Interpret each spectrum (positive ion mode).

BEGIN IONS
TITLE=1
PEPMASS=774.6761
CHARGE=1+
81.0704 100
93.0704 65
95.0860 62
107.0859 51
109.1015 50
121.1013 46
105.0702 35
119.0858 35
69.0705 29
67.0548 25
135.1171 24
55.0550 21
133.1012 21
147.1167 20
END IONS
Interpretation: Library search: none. Formula: undetermined. Small ions: 147.1167 C11H15+, 135.1171 C10H15+, 119.0858 C9H11+, 109.1015 C8H13+, 107.0859 C8H11+, 105.0702 C8H9+, 95.0860 C7H11+, 93.0704 C7H9+, 81.0704 C6H9+, 67.0548 C5H7+. RT 632 s.

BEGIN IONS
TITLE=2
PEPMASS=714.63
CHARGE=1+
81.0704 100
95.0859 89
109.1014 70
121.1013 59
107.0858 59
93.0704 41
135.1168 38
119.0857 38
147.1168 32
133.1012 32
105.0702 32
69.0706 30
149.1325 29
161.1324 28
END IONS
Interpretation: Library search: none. Formula: undetermined. Small ions: 161.1324 C12H17+, 149.1325 C11H17+, 147.1168 C11H15+, 135.1168 C10H15+, 119.0857 C9H11+, 109.1014 C8H13+, 107.0858 C8H11+, 105.0702 C8H9+, 95.0859 C7H11+, 93.0704 C7H9+, 81.0704 C6H9+. RT 632 s.

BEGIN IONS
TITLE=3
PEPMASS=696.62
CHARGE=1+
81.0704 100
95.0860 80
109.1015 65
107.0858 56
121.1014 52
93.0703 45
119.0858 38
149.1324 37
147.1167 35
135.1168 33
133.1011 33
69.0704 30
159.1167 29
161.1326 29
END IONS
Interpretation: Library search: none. Formula: undetermined. Small ions: 161.1326 C12H17+, 159.1167 C12H15+, 149.1324 C11H17+, 147.1167 C11H15+, 135.1168 C10H15+, 119.0858 C9H11+, 109.1015 C8H13+, 107.0858 C8H11+, 95.0860 C7H11+, 93.0703 C7H9+, 81.0704 C6H9+, 69.0704 C5H9+. RT 631 s.

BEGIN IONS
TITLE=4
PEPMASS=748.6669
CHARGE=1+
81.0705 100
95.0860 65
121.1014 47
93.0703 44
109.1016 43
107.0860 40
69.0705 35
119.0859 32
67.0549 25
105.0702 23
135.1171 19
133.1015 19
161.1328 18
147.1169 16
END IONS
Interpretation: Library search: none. Formula: undetermined. Small ions: 161.1328 C12H17+, 147.1169 C11H15+, 135.1171 C10H15+, 119.0859 C9H11+, 109.1016 C8H13+, 107.0860 C8H11+, 105.0702 C8H9+, 95.0860 C7H11+, 93.0703 C7H9+, 81.0705 C6H9+. RT 630 s.

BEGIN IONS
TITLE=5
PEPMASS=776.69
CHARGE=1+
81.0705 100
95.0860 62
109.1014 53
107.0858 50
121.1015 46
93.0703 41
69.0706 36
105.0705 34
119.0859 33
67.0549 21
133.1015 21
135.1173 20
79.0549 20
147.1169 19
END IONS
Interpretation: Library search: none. Formula: undetermined. Small ions: 147.1169 C11H15+, 135.1173 C10H15+, 119.0859 C9H11+, 109.1014 C8H13+, 107.0858 C8H11+, 105.0705 C8H9+, 95.0860 C7H11+, 93.0703 C7H9+, 81.0705 C6H9+, 79.0549 C6H7+. RT 630 s.

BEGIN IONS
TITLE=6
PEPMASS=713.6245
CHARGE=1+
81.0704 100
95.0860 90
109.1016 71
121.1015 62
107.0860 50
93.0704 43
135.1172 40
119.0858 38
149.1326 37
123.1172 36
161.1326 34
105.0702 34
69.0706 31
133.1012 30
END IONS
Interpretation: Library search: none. Formula: undetermined. Small ions: 161.1326 C12H17+, 149.1326 C11H17+, 135.1172 C10H15+, 123.1172 C9H15+, 119.0858 C9H11+, 109.1016 C8H13+, 107.0860 C8H11+, 105.0702 C8H9+, 95.0860 C7H11+, 93.0704 C7H9+, 81.0704 C6H9+. RT 633 s.

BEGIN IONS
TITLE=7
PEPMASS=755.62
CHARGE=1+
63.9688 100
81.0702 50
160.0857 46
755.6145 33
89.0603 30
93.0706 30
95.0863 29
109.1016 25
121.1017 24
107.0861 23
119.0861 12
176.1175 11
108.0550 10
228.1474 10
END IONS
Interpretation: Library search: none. Formula: undetermined. Small ions: 119.0861 C9H11+, 109.1016 C8H13+, 107.0861 C8H11+, 89.0603 C4H9O2+, 81.0702 C6H9+. RT 631 s.

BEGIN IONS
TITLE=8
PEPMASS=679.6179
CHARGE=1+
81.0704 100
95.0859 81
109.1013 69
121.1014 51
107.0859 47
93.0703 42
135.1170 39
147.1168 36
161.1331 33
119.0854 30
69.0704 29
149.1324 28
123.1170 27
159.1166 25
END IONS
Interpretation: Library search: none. Formula: undetermined. Small ions: 161.1331 C12H17+, 159.1166 C12H15+, 149.1324 C11H17+, 147.1168 C11H15+, 135.1170 C10H15+, 123.1170 C9H15+, 119.0854 C9H11+, 109.1013 C8H13+, 107.0859 C8H11+, 95.0859 C7H11+, 93.0703 C7H9+, 81.0704 C6H9+, 69.0704 C5H9+. RT 632 s.

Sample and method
Organism or sample type: Euphorbiaceae
Mass spectrometer: Q-Exactive Plus
Preparation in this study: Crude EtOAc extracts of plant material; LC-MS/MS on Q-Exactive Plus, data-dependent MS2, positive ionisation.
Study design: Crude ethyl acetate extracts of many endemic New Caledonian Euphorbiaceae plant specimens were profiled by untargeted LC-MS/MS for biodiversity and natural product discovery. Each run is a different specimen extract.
Extract: ethyl acetate
Setting: New Caledonia
Method: Q-Exactive Plus, ddMS2, positive mode
Material: plant crude extract
Study: New Caledonian Euphorbiaceae part2
MassIVE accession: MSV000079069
